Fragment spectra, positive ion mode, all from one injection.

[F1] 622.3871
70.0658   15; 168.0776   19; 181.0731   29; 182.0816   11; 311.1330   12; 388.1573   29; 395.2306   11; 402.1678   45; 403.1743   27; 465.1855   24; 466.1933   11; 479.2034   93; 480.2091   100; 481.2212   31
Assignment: By mass alone: 70.0658 C4H8N+. Commonly read as 70.0658 (proline immonium), though other structures fit. Formula: undetermined. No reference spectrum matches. Retention 3.4 min.

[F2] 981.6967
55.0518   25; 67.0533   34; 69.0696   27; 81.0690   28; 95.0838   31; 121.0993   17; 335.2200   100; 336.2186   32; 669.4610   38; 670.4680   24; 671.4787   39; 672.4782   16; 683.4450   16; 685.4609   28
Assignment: Best ion formula, uncertain: C57H98NaO11+. Retention 3.4 min.
Peak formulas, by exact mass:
  671.4787 C39H68NaO7+
  81.0690 C6H9+
  69.0696 C5H9+
  67.0533 C5H7+

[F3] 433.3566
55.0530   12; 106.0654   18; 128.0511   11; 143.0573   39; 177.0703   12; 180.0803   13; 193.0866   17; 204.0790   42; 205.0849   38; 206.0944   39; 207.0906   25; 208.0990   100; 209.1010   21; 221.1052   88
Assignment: C30H45N2+; most likely C30H44N2 as [M+H]+. No structure assigned. Retention 3.5 min.
Peak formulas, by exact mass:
  221.1052 C15H13N2+
  207.0906 C14H11N2+
  206.0944 C15H12N+
  204.0790 C15H10N+
  180.0803 C13H10N+
  177.0703 C14H9+
  106.0654 C7H8N+
  55.0530 C4H7+

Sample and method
Organism or sample type: Antarctic bacteria
Acquired on: Agilent QTOF
Sample: medium: CGA; treatment: sodium nitroprusside (SNP)
Project: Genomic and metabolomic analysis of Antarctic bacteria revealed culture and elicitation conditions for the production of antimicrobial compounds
Keywords: Metabolome, Antarctic, Bacteria
